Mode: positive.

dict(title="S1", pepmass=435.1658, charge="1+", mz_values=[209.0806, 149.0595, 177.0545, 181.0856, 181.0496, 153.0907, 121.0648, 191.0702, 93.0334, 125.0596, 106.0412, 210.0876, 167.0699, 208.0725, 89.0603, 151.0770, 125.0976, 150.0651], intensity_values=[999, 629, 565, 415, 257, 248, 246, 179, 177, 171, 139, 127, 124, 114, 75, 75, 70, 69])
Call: C22H27O9+; most likely C22H26O9 as [M+H]+. No structure assigned. Observed at 2.9 min.
Peak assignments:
- 209.0806 C11H13O4+
- 191.0702 C11H11O3+
- 181.0856 C10H13O3+
- 181.0496 C9H9O4+
- 177.0545 C10H9O3+
- 167.0699 C9H11O3+
- 153.0907 C9H13O2+
- 149.0595 C9H9O2+
- 125.0596 C7H9O2+
- 121.0648 C8H9O+
- 93.0334 C6H5O+
- 89.0603 C4H9O2+

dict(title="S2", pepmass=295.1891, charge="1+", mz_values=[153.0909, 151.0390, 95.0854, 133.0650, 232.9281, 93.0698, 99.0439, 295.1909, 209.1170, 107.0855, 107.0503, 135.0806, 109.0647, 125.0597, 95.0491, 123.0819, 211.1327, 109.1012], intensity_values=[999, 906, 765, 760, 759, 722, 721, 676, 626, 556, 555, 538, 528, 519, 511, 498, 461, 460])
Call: C17H27O4+; most likely C17H26O4 as [M+H]+. No structure assigned. Observed at 2.9 min.
Peak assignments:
- 295.1909 precursor
- 211.1327 C12H19O3+ loss of C5H8O
- 209.1170 C12H17O3+ loss of C5H10O
- 153.0909 C9H13O2+
- 151.0390 C8H7O3+
- 135.0806 C9H11O+
- 133.0650 C9H9O+
- 125.0597 C7H9O2+
- 109.1012 C8H13+
- 109.0647 C7H9O+
- 107.0855 C8H11+
- 107.0503 C7H7O+
- 99.0439 C5H7O2+
- 95.0854 C7H11+
- 95.0491 C6H7O+
- 93.0698 C7H9+

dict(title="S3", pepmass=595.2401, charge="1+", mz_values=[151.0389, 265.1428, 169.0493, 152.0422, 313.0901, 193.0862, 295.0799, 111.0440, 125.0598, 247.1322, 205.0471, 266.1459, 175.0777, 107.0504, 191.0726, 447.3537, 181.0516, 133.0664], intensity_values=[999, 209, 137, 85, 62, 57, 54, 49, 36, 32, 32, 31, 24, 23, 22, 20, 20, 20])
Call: Tentative composition C29H39O13+. Observed at 2.9 min.
Peak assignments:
- 313.0901 C14H17O8+
- 295.0799 C14H15O7+
- 265.1428 C15H21O4+
- 193.0862 C11H13O3+
- 169.0493 C8H9O4+
- 151.0389 C8H7O3+
- 111.0440 C6H7O2+

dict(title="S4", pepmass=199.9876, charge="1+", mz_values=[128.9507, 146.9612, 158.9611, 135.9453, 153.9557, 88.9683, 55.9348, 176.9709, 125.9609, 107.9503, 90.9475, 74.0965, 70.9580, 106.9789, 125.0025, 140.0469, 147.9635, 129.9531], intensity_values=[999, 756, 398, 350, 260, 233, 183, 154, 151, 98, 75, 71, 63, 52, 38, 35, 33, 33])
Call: Reads as inorganic or metal-containing ion. Observed at 3.0 min.

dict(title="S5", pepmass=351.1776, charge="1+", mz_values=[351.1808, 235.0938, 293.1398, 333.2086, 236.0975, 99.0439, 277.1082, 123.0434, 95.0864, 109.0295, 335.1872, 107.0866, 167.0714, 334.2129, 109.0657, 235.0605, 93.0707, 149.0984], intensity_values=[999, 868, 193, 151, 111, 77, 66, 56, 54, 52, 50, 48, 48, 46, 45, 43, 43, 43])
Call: C17H28NaO6+; most likely C17H28O6 as [M+Na]+. No structure assigned. This scan alone may not settle the call. Observed at 3.0 min.
Peak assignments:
- 351.1808 precursor
- 235.0938 C11H16NaO4+
- 167.0714 C9H11O3+
- 123.0434 C7H7O2+
- 109.0657 C7H9O+
- 109.0295 C6H5O2+
- 107.0866 C8H11+
- 99.0439 C5H7O2+
- 95.0864 C7H11+
- 93.0707 C7H9+

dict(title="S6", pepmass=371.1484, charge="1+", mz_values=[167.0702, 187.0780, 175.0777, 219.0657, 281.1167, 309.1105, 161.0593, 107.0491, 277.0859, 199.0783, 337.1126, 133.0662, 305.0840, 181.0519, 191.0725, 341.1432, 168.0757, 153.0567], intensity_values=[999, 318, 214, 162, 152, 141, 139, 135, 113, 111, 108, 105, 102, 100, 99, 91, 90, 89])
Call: Tentative composition C21H23O6+. This scan alone may not settle the call. Observed at 3.0 min.
Peak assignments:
- 309.1105 C19H17O4+ loss of C2H6O2
- 281.1167 C18H17O3+ loss of C3H6O3
- 277.0859 C18H13O3+ loss of C3H10O3
- 219.0657 C12H11O4+
- 167.0702 C9H11O3+
- 161.0593 C10H9O2+
- 107.0491 C7H7O+
Possible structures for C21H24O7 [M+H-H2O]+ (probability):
- Simulanol, COc1cc(C2Oc3c(OC)cc(C=CCO)cc3C2CO)cc(OC)c1O, p=0.16
- other, p=0.84

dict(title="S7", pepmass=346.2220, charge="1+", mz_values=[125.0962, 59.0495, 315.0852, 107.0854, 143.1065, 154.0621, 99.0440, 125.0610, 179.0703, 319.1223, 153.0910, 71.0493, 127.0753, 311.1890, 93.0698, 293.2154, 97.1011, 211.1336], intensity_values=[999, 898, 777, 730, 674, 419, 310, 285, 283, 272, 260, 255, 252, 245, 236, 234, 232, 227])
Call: Tentative composition C17H32NO6+. Observed at 3.0 min.
Peak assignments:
- 211.1336 C12H19O3+
- 179.0703 C10H11O3+
- 153.0910 C9H13O2+
- 143.1065 C8H15O2+
- 127.0753 C7H11O2+
- 125.0962 C8H13O+
- 107.0854 C8H11+
- 99.0440 C5H7O2+
- 97.1011 C7H13+
- 93.0698 C7H9+
- 71.0493 C4H7O+
- 59.0495 C3H7O+

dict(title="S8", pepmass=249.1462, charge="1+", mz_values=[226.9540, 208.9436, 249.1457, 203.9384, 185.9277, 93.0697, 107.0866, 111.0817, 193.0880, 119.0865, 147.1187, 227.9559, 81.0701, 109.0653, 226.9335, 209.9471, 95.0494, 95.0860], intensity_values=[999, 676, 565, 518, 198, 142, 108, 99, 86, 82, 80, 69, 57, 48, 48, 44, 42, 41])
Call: Fragments with one fitting formula: 111.0817 C7H11O+, 107.0866 C8H11+, 93.0697 C7H9+, 81.0701 C6H9+. No confident formula. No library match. Observed at 3.0 min.

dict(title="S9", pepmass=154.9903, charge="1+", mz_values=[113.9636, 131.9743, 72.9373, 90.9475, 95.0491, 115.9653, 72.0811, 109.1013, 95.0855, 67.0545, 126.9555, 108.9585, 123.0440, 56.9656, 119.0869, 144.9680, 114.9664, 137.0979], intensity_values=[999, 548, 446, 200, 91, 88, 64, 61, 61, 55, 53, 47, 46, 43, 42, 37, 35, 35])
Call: Reads as inorganic or metal-containing ion. Observed at 3.0 min.

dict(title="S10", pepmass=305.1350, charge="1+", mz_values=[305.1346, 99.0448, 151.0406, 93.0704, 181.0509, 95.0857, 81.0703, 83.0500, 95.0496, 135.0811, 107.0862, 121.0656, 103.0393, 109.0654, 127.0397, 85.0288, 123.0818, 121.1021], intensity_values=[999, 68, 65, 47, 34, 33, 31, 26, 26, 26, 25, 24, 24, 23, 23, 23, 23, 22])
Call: Tentative composition C15H22NaO5+. Observed at 3.0 min.
Peak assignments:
- 305.1346 precursor
- 135.0811 C9H11O+
- 127.0397 C6H7O3+
- 121.1021 C9H13+
- 121.0656 C8H9O+
- 109.0654 C7H9O+
- 107.0862 C8H11+
- 103.0393 C4H7O3+
- 99.0448 C5H7O2+
- 95.0857 C7H11+
- 95.0496 C6H7O+
- 93.0704 C7H9+
- 85.0288 C4H5O2+
- 83.0500 C5H7O+
- 81.0703 C6H9+

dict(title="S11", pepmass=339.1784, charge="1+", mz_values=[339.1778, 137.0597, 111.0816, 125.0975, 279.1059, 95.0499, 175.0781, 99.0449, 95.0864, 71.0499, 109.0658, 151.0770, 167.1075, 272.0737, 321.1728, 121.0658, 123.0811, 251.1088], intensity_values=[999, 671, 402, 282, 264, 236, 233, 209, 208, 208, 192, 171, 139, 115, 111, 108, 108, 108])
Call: C18H27O6+; most likely C18H26O6 as [M+H]+. No structure assigned. This scan alone may not settle the call. Observed at 3.0 min.
Peak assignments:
- 339.1778 precursor
- 167.1075 C10H15O2+
- 137.0597 C8H9O2+
- 123.0811 C8H11O+
- 121.0658 C8H9O+
- 111.0816 C7H11O+
- 109.0658 C7H9O+
- 99.0449 C5H7O2+
- 95.0864 C7H11+
- 95.0499 C6H7O+
- 71.0499 C4H7O+

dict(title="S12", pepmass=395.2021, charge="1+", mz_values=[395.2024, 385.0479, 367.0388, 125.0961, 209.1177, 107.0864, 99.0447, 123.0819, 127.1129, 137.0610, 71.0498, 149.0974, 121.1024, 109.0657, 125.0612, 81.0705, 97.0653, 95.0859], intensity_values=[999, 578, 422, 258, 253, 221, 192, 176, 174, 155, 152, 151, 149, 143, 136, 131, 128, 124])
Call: C19H32NaO7+; most likely C19H32O7 as [M+Na]+. No structure assigned. This scan alone may not settle the call. Observed at 3.0 min.
Peak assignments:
- 395.2024 precursor
- 209.1177 C12H17O3+
- 127.1129 C8H15O+
- 125.0961 C8H13O+
- 121.1024 C9H13+
- 109.0657 C7H9O+
- 107.0864 C8H11+
- 99.0447 C5H7O2+
- 97.0653 C6H9O+
- 95.0859 C7H11+
- 81.0705 C6H9+
- 71.0498 C4H7O+

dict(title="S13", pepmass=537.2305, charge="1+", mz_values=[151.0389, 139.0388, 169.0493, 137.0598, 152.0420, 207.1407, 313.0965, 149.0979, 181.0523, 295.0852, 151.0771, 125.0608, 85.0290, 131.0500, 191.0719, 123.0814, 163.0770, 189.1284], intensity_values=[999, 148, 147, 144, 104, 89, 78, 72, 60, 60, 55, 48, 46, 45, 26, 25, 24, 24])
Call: C27H37O11+; most likely C27H36O11 as [M+H]+. No structure assigned. Observed at 3.0 min.
Peak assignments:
- 169.0493 C8H9O4+
- 151.0389 C8H7O3+
- 139.0388 C7H7O3+
- 137.0598 C8H9O2+
- 131.0500 C9H7O+
- 125.0608 C7H9O2+
- 85.0290 C4H5O2+

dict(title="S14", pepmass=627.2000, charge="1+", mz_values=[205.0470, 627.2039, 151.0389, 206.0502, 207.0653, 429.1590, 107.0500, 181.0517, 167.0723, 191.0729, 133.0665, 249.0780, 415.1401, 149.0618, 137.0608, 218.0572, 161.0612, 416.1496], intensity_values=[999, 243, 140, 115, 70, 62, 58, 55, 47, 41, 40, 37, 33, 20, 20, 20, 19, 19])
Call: Tentative composition C30H36NaO13+. This ion alone may not settle the call. Observed at 3.0 min.
Peak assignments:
- 627.2039 precursor
- 207.0653 C11H11O4+
- 205.0470 C9H10NaO4+
- 151.0389 C8H7O3+
- 107.0500 C7H7O+

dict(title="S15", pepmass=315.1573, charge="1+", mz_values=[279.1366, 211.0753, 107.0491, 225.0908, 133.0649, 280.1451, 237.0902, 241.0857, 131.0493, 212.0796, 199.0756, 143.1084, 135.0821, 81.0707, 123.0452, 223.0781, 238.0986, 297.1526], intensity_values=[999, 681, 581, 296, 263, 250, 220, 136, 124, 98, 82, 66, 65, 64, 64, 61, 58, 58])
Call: C19H23O4+; most likely C19H22O4 as [M+H]+. No structure assigned. Observed at 3.0 min.
Peak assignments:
- 279.1366 C19H19O2+ loss of 2 H2O
- 241.0857 C15H13O3+ loss of C4H10O
- 237.0902 C16H13O2+ loss of C3H10O2
- 225.0908 C15H13O2+ loss of C4H10O2
- 211.0753 C14H11O2+
- 199.0756 C13H11O2+
- 133.0649 C9H9O+
- 131.0493 C9H7O+
- 123.0452 C7H7O2+
- 107.0491 C7H7O+
- 81.0707 C6H9+
Possible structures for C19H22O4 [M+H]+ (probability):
- Oc1ccc2cc1Oc1ccc(cc1)CCC(O)CC(O)CC2, p=0.30
- Oc1ccc2cc1Oc1ccc(cc1)CCCCC(O)C(O)C2 (in silico), p=0.05
- other, p=0.65

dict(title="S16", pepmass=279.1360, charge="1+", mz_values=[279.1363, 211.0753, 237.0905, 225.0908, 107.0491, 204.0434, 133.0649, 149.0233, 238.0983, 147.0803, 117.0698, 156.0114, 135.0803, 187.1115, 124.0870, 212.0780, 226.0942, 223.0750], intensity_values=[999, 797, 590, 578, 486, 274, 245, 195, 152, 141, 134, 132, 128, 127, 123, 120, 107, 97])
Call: C19H19O2+; most likely C19H18O2 as [M+H]+. No structure assigned. Observed at 3.0 min.
Peak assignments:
- 279.1363 precursor
- 237.0905 C16H13O2+ loss of C3H6
- 225.0908 C15H13O2+ loss of C4H6
- 223.0750 C15H11O2+ loss of C4H8
- 211.0753 C14H11O2+ loss of C5H8
- 187.1115 C13H15O+ loss of C6H4O
- 147.0803 C10H11O+
- 135.0803 C9H11O+
- 133.0649 C9H9O+
- 117.0698 C9H9+
- 107.0491 C7H7O+
Possible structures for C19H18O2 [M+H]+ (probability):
- Oc1ccc2cc1Oc1ccc(cc1)CCC=CC=CC2, p=0.38
- Oc1ccc2cc1-c1cc(ccc1O)CCC=CC=CC2, p=0.03
- other, p=0.59

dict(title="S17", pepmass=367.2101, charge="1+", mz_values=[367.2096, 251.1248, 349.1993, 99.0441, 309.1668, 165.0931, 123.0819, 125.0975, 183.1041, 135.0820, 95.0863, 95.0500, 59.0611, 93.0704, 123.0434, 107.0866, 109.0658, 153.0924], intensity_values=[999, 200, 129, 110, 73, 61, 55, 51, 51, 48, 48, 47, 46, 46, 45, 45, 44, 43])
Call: Likely magnesium adduct ion: MgC16H36O5Cl+. Observed at 3.0 min.

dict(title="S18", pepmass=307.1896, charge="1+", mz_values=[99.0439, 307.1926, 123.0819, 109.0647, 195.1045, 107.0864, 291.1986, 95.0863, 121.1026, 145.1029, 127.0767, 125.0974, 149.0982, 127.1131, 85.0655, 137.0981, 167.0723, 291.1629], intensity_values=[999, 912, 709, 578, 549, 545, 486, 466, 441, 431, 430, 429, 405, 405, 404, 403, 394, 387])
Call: Tentative composition C18H27O4+. May be an in-source fragment. Observed at 3.0 min.

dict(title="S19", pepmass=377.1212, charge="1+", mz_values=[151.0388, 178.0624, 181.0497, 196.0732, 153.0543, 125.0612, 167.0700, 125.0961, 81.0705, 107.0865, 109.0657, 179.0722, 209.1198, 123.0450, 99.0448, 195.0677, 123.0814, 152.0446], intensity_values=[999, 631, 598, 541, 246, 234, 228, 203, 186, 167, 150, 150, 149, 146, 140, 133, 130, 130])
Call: C19H21O8+; most likely C19H20O8 as [M+H]+. No structure assigned. Observed at 3.0 min.
Peak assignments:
- 181.0497 C9H9O4+
- 167.0700 C9H11O3+
- 153.0543 C8H9O3+
- 151.0388 C8H7O3+
- 125.0961 C8H13O+
- 123.0814 C8H11O+
- 123.0450 C7H7O2+
- 109.0657 C7H9O+
- 107.0865 C8H11+
- 99.0448 C5H7O2+
- 81.0705 C6H9+

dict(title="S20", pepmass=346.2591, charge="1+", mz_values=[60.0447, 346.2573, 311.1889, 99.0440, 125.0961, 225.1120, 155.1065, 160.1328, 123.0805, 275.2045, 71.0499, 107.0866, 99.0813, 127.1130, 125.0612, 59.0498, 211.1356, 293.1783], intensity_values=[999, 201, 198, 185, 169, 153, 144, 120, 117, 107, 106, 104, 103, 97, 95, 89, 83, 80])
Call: Tentative composition C18H36NO5+. This scan alone may not settle the call. Observed at 3.1 min.
Peak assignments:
- 346.2573 precursor
- 160.1328 C8H18NO2+
- 155.1065 C9H15O2+
- 125.0961 C8H13O+
- 123.0805 C8H11O+
- 107.0866 C8H11+
- 99.0813 C6H11O+
- 99.0440 C5H7O2+
- 71.0499 C4H7O+
- 59.0498 C3H7O+

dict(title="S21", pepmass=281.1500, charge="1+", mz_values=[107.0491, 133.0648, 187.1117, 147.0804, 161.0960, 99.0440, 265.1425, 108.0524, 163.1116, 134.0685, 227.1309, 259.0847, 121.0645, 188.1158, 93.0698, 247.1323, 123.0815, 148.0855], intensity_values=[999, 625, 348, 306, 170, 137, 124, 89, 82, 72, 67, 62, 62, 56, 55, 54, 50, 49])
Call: Fragments with one fitting formula: 123.0815 C8H11O+, 93.0698 C7H9+. Ranked ion formulas (unconfirmed): C14H21N2O4+ 0.19. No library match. Observed at 3.1 min.

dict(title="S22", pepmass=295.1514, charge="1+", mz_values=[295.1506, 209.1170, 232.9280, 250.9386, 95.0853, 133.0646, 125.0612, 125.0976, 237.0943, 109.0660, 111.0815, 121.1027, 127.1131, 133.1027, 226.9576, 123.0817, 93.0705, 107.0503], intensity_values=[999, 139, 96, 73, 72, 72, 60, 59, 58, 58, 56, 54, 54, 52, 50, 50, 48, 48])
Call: Reads as inorganic or metal-containing ion. This scan alone may not settle the call. Observed at 3.1 min.

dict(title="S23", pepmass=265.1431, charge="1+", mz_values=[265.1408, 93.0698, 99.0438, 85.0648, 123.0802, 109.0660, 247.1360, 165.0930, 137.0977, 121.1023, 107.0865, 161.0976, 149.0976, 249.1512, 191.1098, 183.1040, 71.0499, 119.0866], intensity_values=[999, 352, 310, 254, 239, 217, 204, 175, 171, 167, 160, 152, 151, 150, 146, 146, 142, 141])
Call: Composition C15H21O4+; not identified further. This scan alone may not settle the call. Observed at 3.1 min.
Peak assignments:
- 265.1408 precursor
- 123.0802 C8H11O+
- 121.1023 C9H13+
- 119.0866 C9H11+
- 109.0660 C7H9O+
- 107.0865 C8H11+
- 99.0438 C5H7O2+
- 93.0698 C7H9+
- 85.0648 C5H9O+
- 71.0499 C4H7O+

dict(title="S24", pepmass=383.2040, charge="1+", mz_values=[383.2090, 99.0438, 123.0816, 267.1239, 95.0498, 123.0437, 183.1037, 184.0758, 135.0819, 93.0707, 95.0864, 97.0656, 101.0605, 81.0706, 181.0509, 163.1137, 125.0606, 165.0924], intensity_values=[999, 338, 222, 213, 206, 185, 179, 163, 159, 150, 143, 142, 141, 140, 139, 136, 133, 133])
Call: Fragments with one fitting formula: 125.0606 C7H9O2+, 123.0816 C8H11O+, 101.0605 C5H9O2+, 97.0656 C6H9O+, 95.0864 C7H11+, 95.0498 C6H7O+, 93.0707 C7H9+, 81.0706 C6H9+. No confident formula. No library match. Observed at 3.1 min.

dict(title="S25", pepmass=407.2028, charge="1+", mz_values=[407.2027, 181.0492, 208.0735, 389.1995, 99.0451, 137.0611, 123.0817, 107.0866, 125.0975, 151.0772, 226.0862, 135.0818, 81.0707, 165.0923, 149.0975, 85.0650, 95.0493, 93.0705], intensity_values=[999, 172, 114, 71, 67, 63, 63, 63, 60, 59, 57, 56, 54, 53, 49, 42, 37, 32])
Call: C20H32NaO7+; most likely C20H32O7 as [M+Na]+. No structure assigned. Observed at 3.1 min.
Peak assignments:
- 407.2027 precursor
- 181.0492 C9H9O4+
- 107.0866 C8H11+
- 99.0451 C5H7O2+
- 95.0493 C6H7O+
- 93.0705 C7H9+
- 85.0650 C5H9O+
- 81.0707 C6H9+

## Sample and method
Organism: Homo sapiens
Acquired on: Q Exactive
Preparation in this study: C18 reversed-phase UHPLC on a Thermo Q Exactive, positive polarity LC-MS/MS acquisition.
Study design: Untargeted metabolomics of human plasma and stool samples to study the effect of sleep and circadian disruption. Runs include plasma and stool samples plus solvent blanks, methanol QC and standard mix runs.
Method: C18 RP-UHPLC, positive mode, Q Exactive
Material: feces
Study: ONR HumanStudy
